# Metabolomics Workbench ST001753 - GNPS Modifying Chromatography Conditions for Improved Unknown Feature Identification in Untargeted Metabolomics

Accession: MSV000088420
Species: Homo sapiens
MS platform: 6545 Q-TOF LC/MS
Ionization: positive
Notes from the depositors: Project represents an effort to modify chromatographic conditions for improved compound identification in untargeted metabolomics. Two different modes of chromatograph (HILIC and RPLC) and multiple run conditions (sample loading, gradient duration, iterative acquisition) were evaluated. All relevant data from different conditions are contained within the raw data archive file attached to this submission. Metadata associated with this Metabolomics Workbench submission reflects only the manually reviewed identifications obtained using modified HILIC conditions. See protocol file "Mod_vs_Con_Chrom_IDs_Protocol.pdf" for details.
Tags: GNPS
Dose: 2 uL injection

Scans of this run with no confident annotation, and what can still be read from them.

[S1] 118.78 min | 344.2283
45.0343 ... 48 C2H5O+
45.0443 ... 21
77.0413 ... 10
89.0593 ... 100 C4H9O2+
100.1109 ... 12
102.0548 ... 5
119.0798 ... 8
133.0846 ... 62
141.0504 ... 11
143.1058 ... 6 C8H15O2+
195.1200 ... 5
203.1067 ... 5
210.1880 ... 4
221.1337 ... 6
238.1763 ... 8
255.2030 ... 5
324.3041 ... 6
326.2849 ... 9
Annotation: Tentatively heptaethylene glycol, OCCOCCOCCOCCOCCOCCOCCO (C14H30O8, [M+NH4]+). A better scan would help confirm this.
Ranked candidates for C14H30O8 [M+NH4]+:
heptaethylene glycol, OCCOCCOCCOCCOCCOCCOCCO (52%)
something else (48%)

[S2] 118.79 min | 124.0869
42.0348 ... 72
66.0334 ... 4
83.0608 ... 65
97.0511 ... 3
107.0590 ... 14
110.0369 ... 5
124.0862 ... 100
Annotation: Composition C6H10N3+; not identified further. A better scan would help confirm this.

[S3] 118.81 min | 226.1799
55.0180 ... 23 C3H3O+ (loss of C10H21NO)
67.0519 ... 15
79.0524 ... 44
81.0700 ... 13 C6H9+ (loss of C7H15NO2)
83.0471 ... 18
86.0955 ... 56 C5H12N+ (loss of C8H12O2)
95.0861 ... 100 C7H11+ (loss of C6H13NO2)
97.0636 ... 52 C6H9O+ (loss of C7H15NO)
111.0793 ... 35 C7H11O+ (loss of C6H13NO)
114.0934 ... 63
121.0963 ... 9
123.0797 ... 14 C8H11O+ (loss of C5H13NO)
135.0809 ... 23
135.1151 ... 19
153.1084 ... 31
Annotation: Ion C13H24NO2+, likely [M+H]+ of C13H23NO2; structure open.

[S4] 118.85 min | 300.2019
43.0539 ... 4 C3H7+
45.0348 ... 66
73.0634 ... 5
89.0598 ... 100 C4H9O2+
99.0424 ... 5
115.0559 ... 5
133.0866 ... 19 C6H13O3+ (loss of C6H17NO4)
177.1101 ... 9
259.1651 ... 7
Annotation: [M+NH4]+ of C12H26O7, probably Hexaethylene glycol, OCCOCCOCCOCCOCCOCCO.
Ranked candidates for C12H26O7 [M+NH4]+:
Hexaethylene glycol, OCCOCCOCCOCCOCCOCCO (89%)
something else (11%)

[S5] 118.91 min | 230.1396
42.0335 ... 2 C2H4N+ (loss of C10H12N4)
58.0636 ... 4
62.0596 ... 3
82.0652 ... 10 C5H8N+ (loss of C7H8N4)
83.0764 ... 3
85.1026 ... 3
107.0592 ... 7 C6H7N2+ (loss of C6H9N3)
108.0579 ... 1
124.0866 ... 20 C6H10N3+ (loss of C6H6N2)
148.0858 ... 4 C8H10N3+ (loss of C4H6N2)
149.0772 ... 4
172.0880 ... 2
212.2314 ... 4
230.1390 ... 100 C12H16N5+ precursor
Annotation: Composition C12H16N5+; not identified further. Class: Diazines. A better scan would help confirm this.

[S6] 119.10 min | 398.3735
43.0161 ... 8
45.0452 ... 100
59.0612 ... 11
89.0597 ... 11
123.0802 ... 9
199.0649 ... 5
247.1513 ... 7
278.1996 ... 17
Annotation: Low-mass fragments fit 89.0597 C4H9O2+, 59.0612 C2H7N2+. Tentative formulas, best first: C23H48N3O2+, score 0.39.

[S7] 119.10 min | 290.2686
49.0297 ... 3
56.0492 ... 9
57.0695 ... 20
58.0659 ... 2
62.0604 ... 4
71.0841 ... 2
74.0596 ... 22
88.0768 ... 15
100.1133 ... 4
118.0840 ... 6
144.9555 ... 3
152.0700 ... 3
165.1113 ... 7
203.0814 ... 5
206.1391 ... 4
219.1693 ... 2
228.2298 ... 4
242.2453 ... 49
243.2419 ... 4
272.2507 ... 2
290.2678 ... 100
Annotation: Composition C16H36NO3+; not identified further. A better scan would help confirm this.

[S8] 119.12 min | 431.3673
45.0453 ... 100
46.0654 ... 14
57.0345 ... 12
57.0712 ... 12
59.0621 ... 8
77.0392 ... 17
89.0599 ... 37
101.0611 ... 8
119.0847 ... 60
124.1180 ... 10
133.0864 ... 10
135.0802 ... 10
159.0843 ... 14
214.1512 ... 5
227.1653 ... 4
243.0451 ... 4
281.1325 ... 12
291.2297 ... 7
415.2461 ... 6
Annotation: Low-mass fragments fit 133.0864 C6H13O3+, 119.0847 C9H11+, 89.0599 C4H9O2+, 77.0392 C6H5+, 46.0654 C2H8N+.

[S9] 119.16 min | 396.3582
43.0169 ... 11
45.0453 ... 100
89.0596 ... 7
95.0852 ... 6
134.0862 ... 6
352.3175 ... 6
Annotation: Tentative formulas, best first: C23H46N3O2+, score 0.52. The first would be C23H45N3O2 as [M+H]+. Assuming C23H46N3O2+: main product ions: 95.0852 C7H11+, 43.0169 C2H3O+.

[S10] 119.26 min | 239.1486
45.0340 ... 100 C2H5O+ (loss of C8H18O5)
67.0545 ... 4 C5H7+ (loss of C5H16O6)
89.0600 ... 49 C4H9O2+ (loss of C6H14O4)
95.0862 ... 11 C7H11+ (loss of C3H12O6)
109.0958 ... 5
Annotation: [M+H]+ of C10H22O6, probably pentaethylene glycol, OCCOCCOCCOCCOCCO.
Ranked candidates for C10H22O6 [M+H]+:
pentaethylene glycol, OCCOCCOCCOCCOCCO (76%)
something else (24%)

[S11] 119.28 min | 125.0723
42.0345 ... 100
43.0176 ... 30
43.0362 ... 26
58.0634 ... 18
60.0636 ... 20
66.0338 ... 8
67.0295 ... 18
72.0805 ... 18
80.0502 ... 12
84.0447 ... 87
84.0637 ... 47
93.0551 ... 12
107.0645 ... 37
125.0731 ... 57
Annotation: Precursor loses CH3NO to 80.0502. Low-mass fragments fit 84.0447 C4H6NO+, 80.0502 C5H6N+, 67.0295 C3H3N2+, 66.0338 C4H4N+, 43.0176 C2H3O+, 42.0345 C2H4N+.

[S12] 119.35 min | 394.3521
45.0352 ... 14
45.0447 ... 44
59.0597 ... 47
71.0490 ... 36 C4H7O+
89.0595 ... 100
123.0773 ... 12
125.0966 ... 31 C8H13O+
133.0629 ... 42
133.0804 ... 20
151.0959 ... 8 C6H15O4+
195.1215 ... 67 C8H19O5+ (loss of C13H29N)
211.2046 ... 14 C14H27O+ (loss of C7H21NO4)
227.1903 ... 9
352.3408 ... 14
Annotation: Ion C21H48NO5+, likely [M+NH4]+ of C21H44O5; structure open. Class: Organooxygen compounds. A better scan would help confirm this.
Ranked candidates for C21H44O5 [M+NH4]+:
2-[2-[2-(2-tridecoxyethoxy)ethoxy]ethoxy]ethanol, CCCCCCCCCCCCCOCCOCCOCCOCCO (12%)
2-[2-[2-(2-tridecan-7-yloxyethoxy)ethoxy]ethoxy]ethanol, CCCCCCC(CCCCCC)OCCOCCOCCOCCO (6%)
CCCCCCCCCCCC(C)OCCOCCOCCOCCO (in silico) (4%)
something else (78%)

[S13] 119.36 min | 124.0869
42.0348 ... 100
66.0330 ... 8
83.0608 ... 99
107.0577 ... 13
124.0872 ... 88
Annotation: Composition C6H10N3+; not identified further. A better scan would help confirm this.

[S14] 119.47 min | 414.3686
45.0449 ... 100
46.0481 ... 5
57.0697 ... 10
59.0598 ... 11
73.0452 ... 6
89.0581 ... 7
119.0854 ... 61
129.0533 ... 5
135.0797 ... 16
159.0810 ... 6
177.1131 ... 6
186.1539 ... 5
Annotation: Low-mass fragments fit 119.0854 C9H11+, 59.0598 C2H7N2+, 57.0697 C4H9+. Tentative formulas, best first: C23H48N3O3+, score 0.44.

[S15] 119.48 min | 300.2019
45.0341 ... 100 C2H5O+
72.0430 ... 18
87.0433 ... 15 C4H7O2+
89.0590 ... 92 C4H9O2+
90.0596 ... 18
98.9175 ... 6
133.0844 ... 29
133.0996 ... 29
159.0792 ... 13 C11H11O+ (loss of CH19NO6)
177.1097 ... 14
192.1744 ... 26
210.1857 ... 13
212.2317 ... 5
214.8394 ... 5
227.2122 ... 5
242.1419 ... 4
255.2322 ... 15
257.1463 ... 13
258.1315 ... 22
Annotation: [M+NH4]+ of C12H26O7, probably Hexaethylene glycol, OCCOCCOCCOCCOCCOCCO.
Ranked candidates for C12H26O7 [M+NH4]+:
Hexaethylene glycol, OCCOCCOCCOCCOCCOCCO (83%)
something else (17%)

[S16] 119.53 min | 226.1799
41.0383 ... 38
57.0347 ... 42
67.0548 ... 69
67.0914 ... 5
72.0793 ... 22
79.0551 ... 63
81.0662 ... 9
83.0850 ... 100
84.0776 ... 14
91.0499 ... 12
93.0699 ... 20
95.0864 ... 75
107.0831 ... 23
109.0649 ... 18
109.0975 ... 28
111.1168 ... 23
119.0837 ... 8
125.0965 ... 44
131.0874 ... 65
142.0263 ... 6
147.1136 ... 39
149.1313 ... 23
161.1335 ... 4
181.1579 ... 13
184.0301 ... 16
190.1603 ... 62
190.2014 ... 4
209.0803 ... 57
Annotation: Composition C13H24NO2+; not identified further.

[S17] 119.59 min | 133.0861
45.0337 ... 100 C2H5O+ (loss of C4H8O2)
91.0541 ... 12
105.0670 ... 10
Annotation: Ion C6H13O3+, likely [M+H]+ of C6H12O3; structure open.
Ranked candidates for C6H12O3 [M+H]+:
Paraldehyde, CC1OC(C)OC(C)O1 (37%)
something else (63%)

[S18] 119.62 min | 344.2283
43.0563 ... 8
45.0341 ... 65 C2H5O+
45.0448 ... 37
89.0598 ... 100 C4H9O2+
97.0675 ... 5
105.0311 ... 7
133.0847 ... 15 C6H13O3+
135.0987 ... 4
158.1012 ... 4
177.1086 ... 13
254.2104 ... 9
296.2711 ... 8
326.2847 ... 5
327.2016 ... 5 C14H31O8+ (loss of NH3)
328.1627 ... 4
Annotation: [M+NH4]+ of C14H30O8, probably heptaethylene glycol, OCCOCCOCCOCCOCCOCCOCCO. Class: Organooxygen compounds. A better scan would help confirm this.
Ranked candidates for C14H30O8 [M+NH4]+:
heptaethylene glycol, OCCOCCOCCOCCOCCOCCOCCO (83%)
something else (17%)

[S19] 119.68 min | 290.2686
43.0543 ... 6 C3H7+
44.0482 ... 7
45.0440 ... 3
56.0509 ... 10
57.0702 ... 17 C4H9+
58.0296 ... 3 C2H4NO+
58.0656 ... 3 C3H8N+
71.0852 ... 3 C5H11+
74.0602 ... 9 C3H8NO+
85.1014 ... 2 C6H13+
88.0751 ... 7 C4H10NO+
104.0670 ... 2
106.0880 ... 4
122.0789 ... 9
124.0747 ... 8
172.9513 ... 4
189.1116 ... 4
216.9712 ... 2
228.2241 ... 2
231.1185 ... 3
232.0891 ... 2
242.2464 ... 45 C15H32NO+ (loss of CH4O2)
242.7229 ... 2
243.2490 ... 4
272.2570 ... 5 C16H34NO2+ (loss of H2O)
274.2123 ... 4
290.2679 ... 100 C16H36NO3+ precursor
Annotation: Ion C16H36NO3+, likely [M+H]+ of C16H35NO3; structure open. Class: Organonitrogen compounds.
Ranked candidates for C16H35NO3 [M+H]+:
N,N-bis(2-hydroxyethyl)dodecan-1-amine oxide, CCCCCCCCCCCC[N+]([O-])(CCO)CCO (37%)
something else (63%)
